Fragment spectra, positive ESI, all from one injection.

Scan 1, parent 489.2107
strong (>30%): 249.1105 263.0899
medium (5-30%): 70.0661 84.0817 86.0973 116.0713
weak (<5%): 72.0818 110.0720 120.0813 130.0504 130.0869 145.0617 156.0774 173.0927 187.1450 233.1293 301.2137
Tentative formulas, best first: C21H33N2O11+ (score 0.09, explains 91%). Small ions: 116.0713 C5H10NO2+, 86.0973 C5H12N+, 84.0817 C5H10N+, 70.0661 C4H8N+. RT = 11.7 min

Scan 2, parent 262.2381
strong (>30%): 200.2016 [C12H26NO+ (C2H6O2 lost)] 262.2384 [C14H32NO3+ precursor]
medium (5-30%): 88.0765 [C4H10NO+] 167.0821 215.0857
weak (<5%): 70.0661 [C4H8N+] 72.0817 84.0816 86.0973 102.0920 [C5H12NO+] 116.0713 [C5H10NO2+] 120.0814 123.0810 139.0870 187.0906 191.0708 191.1075 200.1155 201.2049 209.1182 244.2279 [C14H30NO2+ (H2O lost)]
Likely formula C14H31NO3 ([M+H]+, ion C14H32NO3+). RT = 11.6 min

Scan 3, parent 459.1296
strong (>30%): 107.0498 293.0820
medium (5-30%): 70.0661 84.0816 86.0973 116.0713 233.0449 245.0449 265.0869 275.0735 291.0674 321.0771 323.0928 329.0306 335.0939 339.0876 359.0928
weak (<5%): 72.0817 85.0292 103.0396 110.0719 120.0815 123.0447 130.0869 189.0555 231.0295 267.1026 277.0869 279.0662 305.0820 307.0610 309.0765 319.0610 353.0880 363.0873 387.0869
Tentative formulas, best first: C17H24N4O9P+ (score 0.09, explains 100%). Small ions: 116.0713 C5H10NO2+, 107.0498 C7H7O+, 86.0973 C5H12N+, 84.0816 C5H10N+, 70.0661 C4H8N+. RT = 11.7 min

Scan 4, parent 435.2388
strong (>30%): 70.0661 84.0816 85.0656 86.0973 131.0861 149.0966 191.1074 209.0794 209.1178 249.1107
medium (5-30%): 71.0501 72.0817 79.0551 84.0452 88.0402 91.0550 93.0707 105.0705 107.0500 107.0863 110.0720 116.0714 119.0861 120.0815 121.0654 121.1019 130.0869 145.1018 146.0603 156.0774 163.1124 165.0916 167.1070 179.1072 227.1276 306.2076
Small ions: 156.0774 C6H10N3O2+, 145.1018 C11H13+, 131.0861 C10H11+, 130.0869 C6H12NO2+, 121.1019 C9H13+, 121.0654 C8H9O+, 120.0815 C8H10N+, 119.0861 C9H11+, 116.0714 C5H10NO2+, 110.0720 C5H8N3+, 107.0863 C8H11+, 107.0500 C7H7O+, 105.0705 C8H9+, 93.0707 C7H9+, 91.0550 C7H7+, 88.0402 C3H6NO2+, 86.0973 C5H12N+, 85.0656 C5H9O+, 84.0816 C5H10N+, 84.0452 C4H6NO+, 79.0551 C6H7+, 72.0817 C4H10N+, 71.0501 C4H7O+, 70.0661 C4H8N+. Often a marker: 120.0815 (phenylalanine immonium), 110.0720 (histidine immonium), 86.0973 (leucine or isoleucine immonium); isomers are possible. RT = 11.7 min

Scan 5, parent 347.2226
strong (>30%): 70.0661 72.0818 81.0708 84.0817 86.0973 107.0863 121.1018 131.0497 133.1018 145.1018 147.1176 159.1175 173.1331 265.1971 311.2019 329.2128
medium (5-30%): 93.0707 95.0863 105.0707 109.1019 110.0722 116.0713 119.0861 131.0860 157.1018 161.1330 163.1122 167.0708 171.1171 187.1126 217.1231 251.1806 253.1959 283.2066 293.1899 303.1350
Mass differences fit H2O to 329.2128, 2 H2O to 311.2019, CH2O2 + H2O to 283.2066. Small ions: 173.1331 C13H17+, 171.1171 C13H15+, 161.1330 C12H17+, 159.1175 C12H15+, 157.1018 C12H13+, 147.1176 C11H15+, 145.1018 C11H13+, 133.1018 C10H13+, 131.0860 C10H11+, 121.1018 C9H13+, 119.0861 C9H11+, 116.0713 C5H10NO2+, 109.1019 C8H13+, 107.0863 C8H11+, 105.0707 C8H9+, 95.0863 C7H11+, 93.0707 C7H9+, 86.0973 C5H12N+, 84.0817 C5H10N+, 81.0708 C6H9+, 72.0818 C4H10N+, 70.0661 C4H8N+. Often a marker: 86.0973 (leucine or isoleucine immonium), 84.0817 (lysine or pipecolate immonium), 70.0661 (proline immonium); isomers are possible. RT = 11.8 min

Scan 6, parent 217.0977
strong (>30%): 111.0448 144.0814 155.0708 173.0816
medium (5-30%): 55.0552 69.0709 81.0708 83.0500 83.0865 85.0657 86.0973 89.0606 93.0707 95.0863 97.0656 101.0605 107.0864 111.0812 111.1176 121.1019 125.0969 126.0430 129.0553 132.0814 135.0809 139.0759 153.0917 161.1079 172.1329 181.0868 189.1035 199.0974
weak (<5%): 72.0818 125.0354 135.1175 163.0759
Mass differences fit CO to 189.1035. Small ions: 161.1079 C10H13N2+, 144.0814 C10H10N+, 132.0814 C9H10N+, 125.0969 C8H13O+, 121.1019 C9H13+, 111.1176 C8H15+, 111.0812 C7H11O+, 111.0448 C6H7O2+, 107.0864 C8H11+, 97.0656 C6H9O+, 95.0863 C7H11+, 93.0707 C7H9+, 85.0657 C5H9O+, 83.0865 C6H11+, 83.0500 C5H7O+, 81.0708 C6H9+, 69.0709 C5H9+, 55.0552 C4H7+. RT = 11.7 min

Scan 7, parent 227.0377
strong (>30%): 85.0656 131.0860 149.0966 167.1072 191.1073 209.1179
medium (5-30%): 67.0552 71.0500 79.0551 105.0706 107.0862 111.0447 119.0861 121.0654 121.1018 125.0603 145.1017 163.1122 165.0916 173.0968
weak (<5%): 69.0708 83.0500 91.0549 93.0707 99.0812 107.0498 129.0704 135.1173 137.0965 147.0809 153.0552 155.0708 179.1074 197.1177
Small ions: 131.0860 C10H11+, 125.0603 C7H9O2+, 121.0654 C8H9O+, 119.0861 C9H11+, 111.0447 C6H7O2+, 107.0862 C8H11+, 105.0706 C8H9+, 85.0656 C5H9O+, 79.0551 C6H7+, 71.0500 C4H7O+, 67.0552 C5H7+. RT = 11.7 min

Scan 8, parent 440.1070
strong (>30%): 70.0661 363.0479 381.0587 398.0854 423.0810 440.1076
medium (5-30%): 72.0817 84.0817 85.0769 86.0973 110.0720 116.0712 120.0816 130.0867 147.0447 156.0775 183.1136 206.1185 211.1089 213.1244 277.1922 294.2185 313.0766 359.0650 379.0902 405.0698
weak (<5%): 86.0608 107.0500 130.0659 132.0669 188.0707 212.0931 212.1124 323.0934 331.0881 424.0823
Tentative formulas, best first: C25H18N3O3S+ (score 0.49, explains 94%); C17H22N5O5S2+ (score 0.30, explains 97%); C14H23N3O11P+ (score 0.08, explains 94%). Mass differences fit NH3 to 423.0810. Small ions: 156.0775 C6H10N3O2+, 130.0659 C9H8N+, 120.0816 C8H10N+, 116.0712 C5H10NO2+, 110.0720 C5H8N3+, 86.0973 C5H12N+, 85.0769 C4H9N2+, 84.0817 C5H10N+, 72.0817 C4H10N+, 70.0661 C4H8N+. Often a marker: 110.0720 (histidine immonium), 86.0973 (leucine or isoleucine immonium), 84.0817 (lysine or pipecolate immonium); isomers are possible. RT = 11.8 min

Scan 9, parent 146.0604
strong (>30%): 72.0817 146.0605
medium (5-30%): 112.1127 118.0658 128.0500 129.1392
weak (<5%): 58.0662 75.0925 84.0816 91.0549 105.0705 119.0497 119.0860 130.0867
Tentative composition C9H8NO+. Possibly formed in the source. RT = 11.8 min

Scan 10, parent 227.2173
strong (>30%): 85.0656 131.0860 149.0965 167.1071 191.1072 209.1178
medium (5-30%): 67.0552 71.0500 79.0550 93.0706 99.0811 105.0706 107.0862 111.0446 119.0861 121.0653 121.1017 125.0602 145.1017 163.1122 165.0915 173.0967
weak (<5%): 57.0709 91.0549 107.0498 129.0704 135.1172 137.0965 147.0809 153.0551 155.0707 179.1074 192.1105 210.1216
Unassigned. RT = 11.7 min

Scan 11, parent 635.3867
strong (>30%): 89.0605 [C4H9O2+ (*CCOCCO)] 133.0865 [C6H13O3+ (*CCOCCOCCO)]
medium (5-30%): 87.0449 [C4H7O2+]
weak (<5%): 70.0661 86.0973 116.0713 131.0708 177.1130 [C8H17O4+ (*CCOCCOCCOCCO)]
Likely HO-PEG14-OH, OCCOCCOCCOCCOCCOCCOCCOCCOCCOCCOCCOCCOCCOCCO (C28H58O15, [M+H]+). Class: Organooxygen compounds. RT = 11.8 min.
Candidates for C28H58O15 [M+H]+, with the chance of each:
HO-PEG14-OH, OCCOCCOCCOCCOCCOCCOCCOCCOCCOCCOCCOCCOCCOCCO: 82%
not listed: 18%

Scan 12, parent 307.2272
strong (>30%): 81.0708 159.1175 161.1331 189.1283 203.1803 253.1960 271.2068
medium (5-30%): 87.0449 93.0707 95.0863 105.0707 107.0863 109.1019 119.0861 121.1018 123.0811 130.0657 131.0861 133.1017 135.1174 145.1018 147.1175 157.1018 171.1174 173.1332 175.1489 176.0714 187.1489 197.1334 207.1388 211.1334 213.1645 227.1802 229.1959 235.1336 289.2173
Mass differences fit H2O to 289.2173, 2 H2O to 271.2068, 3 H2O to 253.1960. Small ions: 173.1332 C13H17+, 161.1331 C12H17+, 159.1175 C12H15+, 147.1175 C11H15+, 145.1018 C11H13+, 135.1174 C10H15+, 133.1017 C10H13+, 131.0861 C10H11+, 123.0811 C8H11O+, 121.1018 C9H13+, 119.0861 C9H11+, 109.1019 C8H13+, 107.0863 C8H11+, 105.0707 C8H9+, 95.0863 C7H11+, 93.0707 C7H9+, 87.0449 C4H7O2+, 81.0708 C6H9+. RT = 11.7 min

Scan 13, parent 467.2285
strong (>30%): 85.0656 [C5H9O+] 117.0705 [C9H9+] 131.0861 [C10H11+] 149.0967 [C10H13O+] 167.1073 [C10H15O2+] 191.1074 [C12H15O2+] 209.1180 [C12H17O3+] 227.1285 [C12H19O4+]
medium (5-30%): 67.0552 [C5H7+] 70.0661 71.0501 [C4H7O+] 84.0816 86.0973 99.0812 [C6H11O+] 107.0863 [C8H11+] 110.0720 111.0448 [C6H7O2+] 119.0862 [C9H11+] 121.0655 [C8H9O+] 121.1019 [C9H13+] 145.1017 [C11H13+] 156.0773 163.0759 [C10H11O2+] 163.1123 [C11H15O+] 165.0917 [C10H13O2+] 173.0968 [C12H13O+] 177.0916 [C11H13O2+] 195.1023 [C11H15O3+] 205.0867 [C12H13O3+] 223.0971 [C12H15O4+] 241.1065
weak (<5%): 72.0817 79.0551 [C6H7+] 93.0706 [C7H9+] 125.0604 [C7H9O2+] 159.0811 [C11H11O+]
Tentative composition C24H35O9+. This ion alone may not settle the call. RT = 11.7 min

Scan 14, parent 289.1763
strong (>30%): 72.0817 [C4H10N+] 74.0609 [C3H8NO+] 144.1024 [C7H14NO2+] 193.1231 [C12H17O2+ (CH8N2O3 lost)] 211.1336 [C12H19O3+ (CH6N2O2 lost)]
medium (5-30%): 61.0407 71.0501 [C4H7O+] 81.0344 [C5H5O+] 81.0707 [C6H9+] 83.0864 [C6H11+] 84.0817 [C5H10N+] 86.0973 [C5H12N+] 91.0550 [C7H7+] 93.0707 [C7H9+] 95.0499 [C6H7O+] 95.0863 [C7H11+] 105.0705 [C8H9+] 107.0862 [C8H11+] 111.0812 [C7H11O+] 118.0869 [C5H12NO2+] 119.0860 [C9H11+] 121.1018 [C9H13+] 131.0860 [C10H11+] 133.1017 [C10H13+] 147.1174 [C11H15+] 149.0967 [C10H13O+] 154.0869 [C8H12NO2+] 157.1016 [C12H13+] 172.0975 [C8H14NO3+] 175.1122 [C12H15O+] 203.0823 203.1803 225.0666 253.1963 271.0714 271.2067
Tentative composition C13H25N2O5+. RT = 11.7 min

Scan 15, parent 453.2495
strong (>30%): 85.0656 [C5H9O+] 131.0860 [C10H11+] 149.0966 [C10H13O+] 191.1072 [C12H15O2+] 209.1178 [C12H17O3+]
medium (5-30%): 71.0501 [C4H7O+] 107.0862 [C8H11+] 111.0446 [C6H7O2+] 121.0654 [C8H9O+] 121.1018 [C9H13+] 145.1017 [C11H13+] 163.1122 [C11H15O+] 165.0916 [C10H13O2+] 167.1072 [C10H15O2+] 227.1284 [C12H19O4+]
weak (<5%): 67.0551 70.0661 79.0550 84.0816 93.0706 99.0812 105.0706 119.0861 [C9H11+] 125.0602 135.1174 153.0551 173.0967 210.1215
Tentative composition C24H37O8+. RT = 11.6 min

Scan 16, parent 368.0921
strong (>30%): 118.0328 [C4H8NOS+] 146.0276 [C5H8NO2S+] 148.0398 [C8H6NO2+]
medium (5-30%): 70.0661 [C4H8N+] 72.0818 [C4H10N+] 76.0225 [C2H6NS+] 76.0402 [C2H6NO2+] 84.0816 [C5H10N+] 86.0973 [C5H12N+] 110.0720 [C5H8N3+] 116.0713 [C5H10NO2+] 120.0814 [C8H10N+] 189.0334 [C6H9N2O3S+] 190.0984 [C10H12N3O+] 191.0822 [C10H11N2O2+] 191.1017 193.1228 [C12H17O2+] 213.1243 306.1466 332.2247 350.2371
weak (<5%): 81.0708 95.0863 99.0447 114.0670 130.0871 146.0603 156.0773 221.0602 236.0918 255.1349 271.1088 289.1181 290.1233 307.1534 324.1566
Likely formula C15H17N3O6S ([M+H]+, ion C15H18N3O6S+). RT = 11.8 min.
Candidates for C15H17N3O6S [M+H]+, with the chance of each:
CC(=O)NC(CSC(=O)c1ccccc1NC=O)C(=O)NCC(=O)O (in silico): 12%
not listed: 88%

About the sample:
Species: Mus musculus
Instrument: Q-Exactive
Study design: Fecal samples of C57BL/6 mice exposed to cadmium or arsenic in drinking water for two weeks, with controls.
This injection: medium: drinking water; time: 2 weeks exposure; strain: C57BL/6; material: feces; method: nanoLC Q-Exactive positive DDA
Title: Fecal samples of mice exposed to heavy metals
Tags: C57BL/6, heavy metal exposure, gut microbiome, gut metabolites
